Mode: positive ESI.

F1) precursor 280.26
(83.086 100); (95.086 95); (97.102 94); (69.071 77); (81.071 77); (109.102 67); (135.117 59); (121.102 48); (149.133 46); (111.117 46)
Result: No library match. No confident formula. By mass alone: 69.071 C5H9+. It comes off at 33.9 min.

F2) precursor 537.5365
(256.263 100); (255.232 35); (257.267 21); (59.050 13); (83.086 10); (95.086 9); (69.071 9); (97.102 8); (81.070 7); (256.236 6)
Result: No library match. No confident formula. By mass alone: 97.102 C7H13+, 95.086 C7H11+, 83.086 C6H11+, 81.070 C6H9+, 69.071 C5H9+, 59.050 C3H7O+. It comes off at 33.9 min.

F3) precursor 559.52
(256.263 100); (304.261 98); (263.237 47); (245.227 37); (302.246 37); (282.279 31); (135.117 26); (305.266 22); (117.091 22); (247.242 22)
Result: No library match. No confident formula. By mass alone: 135.117 C10H15+, 117.091 C6H13O2+. It comes off at 33.9 min.

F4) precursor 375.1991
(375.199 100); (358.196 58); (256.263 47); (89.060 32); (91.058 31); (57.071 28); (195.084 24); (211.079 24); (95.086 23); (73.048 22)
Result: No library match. No confident formula. By mass alone: 95.086 C7H11+, 89.060 C4H9O2+. Possible markers: 89.060 (polyethylene glycol unit). It comes off at 33.9 min.

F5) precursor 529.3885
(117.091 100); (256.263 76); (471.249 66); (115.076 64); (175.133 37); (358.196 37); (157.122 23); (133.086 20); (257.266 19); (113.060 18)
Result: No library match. No confident formula. By mass alone: 117.091 C6H13O2+, 115.076 C6H11O2+, 113.060 C6H9O2+. It comes off at 33.9 min.

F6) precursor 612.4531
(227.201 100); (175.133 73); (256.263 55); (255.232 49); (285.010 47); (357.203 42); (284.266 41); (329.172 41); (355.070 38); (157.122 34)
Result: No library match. No confident formula. It comes off at 33.9 min.

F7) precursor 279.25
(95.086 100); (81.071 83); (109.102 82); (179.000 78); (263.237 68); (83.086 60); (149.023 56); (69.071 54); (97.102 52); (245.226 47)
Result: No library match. No confident formula. By mass alone: 69.071 C5H9+. It comes off at 33.9 min.

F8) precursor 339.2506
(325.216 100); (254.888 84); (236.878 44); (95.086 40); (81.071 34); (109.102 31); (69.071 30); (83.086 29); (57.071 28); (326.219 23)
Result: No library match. No confident formula. By mass alone: 109.102 C8H13+, 95.086 C7H11+, 83.086 C6H11+, 81.071 C6H9+, 69.071 C5H9+. It comes off at 34.0 min.

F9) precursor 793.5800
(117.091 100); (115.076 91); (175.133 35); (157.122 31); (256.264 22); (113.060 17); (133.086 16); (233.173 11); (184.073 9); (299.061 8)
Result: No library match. No confident formula. By mass alone: 117.091 C6H13O2+, 115.076 C6H11O2+, 113.060 C6H9O2+. It comes off at 34.0 min.

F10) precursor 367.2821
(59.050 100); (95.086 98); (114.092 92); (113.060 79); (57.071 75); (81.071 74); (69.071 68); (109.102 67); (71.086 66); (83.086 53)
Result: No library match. No confident formula. By mass alone: 114.092 C6H12NO+, 113.060 C6H9O2+, 109.102 C8H13+, 95.086 C7H11+, 83.086 C6H11+, 81.071 C6H9+, 71.086 C5H11+, 69.071 C5H9+. It comes off at 34.0 min.

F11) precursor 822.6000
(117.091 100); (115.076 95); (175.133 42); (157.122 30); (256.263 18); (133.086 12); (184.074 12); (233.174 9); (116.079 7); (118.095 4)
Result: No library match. No confident formula. By mass alone: 117.091 C6H13O2+, 115.076 C6H11O2+. It comes off at 34.0 min.

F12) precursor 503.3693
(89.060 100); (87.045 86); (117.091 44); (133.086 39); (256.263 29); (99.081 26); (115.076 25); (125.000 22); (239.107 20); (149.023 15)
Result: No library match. No confident formula. By mass alone: 117.091 C6H13O2+, 115.076 C6H11O2+, 99.081 C6H11O+, 89.060 C4H9O2+, 87.045 C4H7O2+. Possible markers: 89.060 (polyethylene glycol unit). It comes off at 34.0 min.

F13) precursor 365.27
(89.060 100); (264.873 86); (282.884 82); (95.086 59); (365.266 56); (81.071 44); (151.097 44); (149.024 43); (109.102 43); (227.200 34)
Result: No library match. No confident formula. By mass alone: 109.102 C8H13+, 95.086 C7H11+, 89.060 C4H9O2+, 81.071 C6H9+. Possible markers: 89.060 (polyethylene glycol unit). It comes off at 34.0 min.

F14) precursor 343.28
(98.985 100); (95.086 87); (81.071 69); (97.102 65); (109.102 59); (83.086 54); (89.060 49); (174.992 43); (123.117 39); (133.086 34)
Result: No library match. No confident formula. By mass alone: 123.117 C9H15+, 109.102 C8H13+, 97.102 C7H13+, 95.086 C7H11+, 89.060 C4H9O2+, 83.086 C6H11+, 81.071 C6H9+. Possible markers: 89.060 (polyethylene glycol unit). It comes off at 34.0 min.

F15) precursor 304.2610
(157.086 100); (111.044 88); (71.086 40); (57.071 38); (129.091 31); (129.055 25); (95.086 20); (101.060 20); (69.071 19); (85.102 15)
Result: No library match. No confident formula. By mass alone: 101.060 C5H9O2+, 95.086 C7H11+, 85.102 C6H13+, 71.086 C5H11+, 69.071 C5H9+. It comes off at 34.0 min.

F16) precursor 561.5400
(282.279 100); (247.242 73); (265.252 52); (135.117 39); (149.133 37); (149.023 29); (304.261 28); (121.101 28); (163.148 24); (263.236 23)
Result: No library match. No confident formula. By mass alone: 149.133 C11H17+, 135.117 C10H15+, 121.101 C9H13+. It comes off at 34.0 min.

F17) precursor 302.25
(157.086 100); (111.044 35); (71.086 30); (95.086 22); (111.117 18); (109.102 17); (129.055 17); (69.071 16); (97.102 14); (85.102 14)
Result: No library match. No confident formula. By mass alone: 111.117 C8H15+, 109.102 C8H13+, 97.102 C7H13+, 95.086 C7H11+, 85.102 C6H13+, 71.086 C5H11+, 69.071 C5H9+. It comes off at 34.0 min.

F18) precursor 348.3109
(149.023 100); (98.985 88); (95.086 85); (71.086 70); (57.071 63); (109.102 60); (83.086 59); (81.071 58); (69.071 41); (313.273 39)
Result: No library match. No confident formula. By mass alone: 109.102 C8H13+, 95.086 C7H11+, 83.086 C6H11+, 81.071 C6H9+, 71.086 C5H11+, 69.071 C5H9+. It comes off at 34.0 min.

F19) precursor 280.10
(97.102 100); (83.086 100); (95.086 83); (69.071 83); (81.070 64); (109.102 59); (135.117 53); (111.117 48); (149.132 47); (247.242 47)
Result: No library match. No confident formula. By mass alone: 135.117 C10H15+, 111.117 C8H15+, 109.102 C8H13+, 97.102 C7H13+, 95.086 C7H11+, 83.086 C6H11+, 81.070 C6H9+, 69.071 C5H9+. It comes off at 34.0 min.

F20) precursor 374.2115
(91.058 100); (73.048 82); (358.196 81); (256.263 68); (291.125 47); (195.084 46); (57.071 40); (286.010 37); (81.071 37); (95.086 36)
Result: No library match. No confident formula. By mass alone: 95.086 C7H11+, 81.071 C6H9+, 57.071 C4H9+. It comes off at 34.0 min.

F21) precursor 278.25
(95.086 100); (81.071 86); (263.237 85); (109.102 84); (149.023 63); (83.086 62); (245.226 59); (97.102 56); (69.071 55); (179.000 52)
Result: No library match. No confident formula. By mass alone: 109.102 C8H13+, 97.102 C7H13+, 95.086 C7H11+, 83.086 C6H11+, 81.071 C6H9+, 69.071 C5H9+. It comes off at 34.0 min.

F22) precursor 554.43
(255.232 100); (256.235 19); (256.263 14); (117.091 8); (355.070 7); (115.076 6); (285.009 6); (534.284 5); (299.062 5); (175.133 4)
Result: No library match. No confident formula. By mass alone: 117.091 C6H13O2+, 115.076 C6H11O2+. It comes off at 34.0 min.

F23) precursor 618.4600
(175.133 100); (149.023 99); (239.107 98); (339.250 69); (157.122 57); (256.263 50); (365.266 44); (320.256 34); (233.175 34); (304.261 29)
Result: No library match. No confident formula. It comes off at 34.0 min.

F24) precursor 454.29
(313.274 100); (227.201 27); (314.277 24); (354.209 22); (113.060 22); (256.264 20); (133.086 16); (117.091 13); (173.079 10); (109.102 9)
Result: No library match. No confident formula. By mass alone: 117.091 C6H13O2+, 113.060 C6H9O2+, 109.102 C8H13+. It comes off at 34.0 min.

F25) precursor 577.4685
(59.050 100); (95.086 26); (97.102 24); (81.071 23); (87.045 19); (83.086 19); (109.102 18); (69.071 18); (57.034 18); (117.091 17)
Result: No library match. No confident formula. By mass alone: 117.091 C6H13O2+, 109.102 C8H13+, 97.102 C7H13+, 95.086 C7H11+, 87.045 C4H7O2+, 83.086 C6H11+, 81.071 C6H9+, 69.071 C5H9+, 59.050 C3H7O+. It comes off at 34.0 min.

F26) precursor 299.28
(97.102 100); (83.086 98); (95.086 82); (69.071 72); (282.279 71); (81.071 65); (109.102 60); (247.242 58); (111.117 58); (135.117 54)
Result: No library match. No confident formula. By mass alone: 97.102 C7H13+, 95.086 C7H11+, 83.086 C6H11+, 81.071 C6H9+, 69.071 C5H9+. It comes off at 34.0 min.

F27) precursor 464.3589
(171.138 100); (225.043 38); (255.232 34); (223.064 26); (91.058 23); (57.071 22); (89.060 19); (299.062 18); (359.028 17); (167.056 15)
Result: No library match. No confident formula. By mass alone: 89.060 C4H9O2+. Possible markers: 89.060 (polyethylene glycol unit). It comes off at 34.1 min.

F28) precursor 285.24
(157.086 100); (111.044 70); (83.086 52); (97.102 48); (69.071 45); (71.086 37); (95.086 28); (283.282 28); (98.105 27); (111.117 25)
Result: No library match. No confident formula. By mass alone: 83.086 C6H11+, 71.086 C5H11+, 69.071 C5H9+. It comes off at 34.1 min.

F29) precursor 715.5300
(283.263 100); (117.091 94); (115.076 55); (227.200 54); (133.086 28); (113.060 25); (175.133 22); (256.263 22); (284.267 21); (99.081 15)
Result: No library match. No confident formula. By mass alone: 117.091 C6H13O2+, 115.076 C6H11O2+, 113.060 C6H9O2+, 99.081 C6H11O+. It comes off at 34.1 min.

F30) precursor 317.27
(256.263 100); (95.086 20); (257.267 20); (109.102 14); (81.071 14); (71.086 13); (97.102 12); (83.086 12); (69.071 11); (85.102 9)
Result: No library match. No confident formula. By mass alone: 109.102 C8H13+, 97.102 C7H13+, 95.086 C7H11+, 85.102 C6H13+, 83.086 C6H11+, 81.071 C6H9+, 71.086 C5H11+, 69.071 C5H9+. It comes off at 34.1 min.

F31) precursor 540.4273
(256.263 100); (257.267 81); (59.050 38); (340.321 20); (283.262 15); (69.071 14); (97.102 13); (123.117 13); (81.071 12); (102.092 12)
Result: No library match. No confident formula. By mass alone: 123.117 C9H15+, 102.092 C5H12NO+, 97.102 C7H13+, 81.071 C6H9+, 69.071 C5H9+, 59.050 C3H7O+. It comes off at 34.1 min.

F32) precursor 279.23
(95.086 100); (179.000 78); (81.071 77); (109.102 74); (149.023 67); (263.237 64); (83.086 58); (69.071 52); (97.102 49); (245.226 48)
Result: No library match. No confident formula. By mass alone: 97.102 C7H13+, 83.086 C6H11+, 69.071 C5H9+. It comes off at 34.1 min.

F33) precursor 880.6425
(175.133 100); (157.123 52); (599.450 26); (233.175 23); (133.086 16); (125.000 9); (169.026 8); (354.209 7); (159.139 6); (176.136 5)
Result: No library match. No confident formula. By mass alone: 159.139 C9H19O2+, 157.123 C9H17O2+. It comes off at 34.1 min.

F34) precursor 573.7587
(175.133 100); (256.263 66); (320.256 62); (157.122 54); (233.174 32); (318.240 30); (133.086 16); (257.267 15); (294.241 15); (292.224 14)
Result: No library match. No confident formula. It comes off at 34.1 min.

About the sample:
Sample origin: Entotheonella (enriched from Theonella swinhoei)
Instrument: Q Exactive
Study: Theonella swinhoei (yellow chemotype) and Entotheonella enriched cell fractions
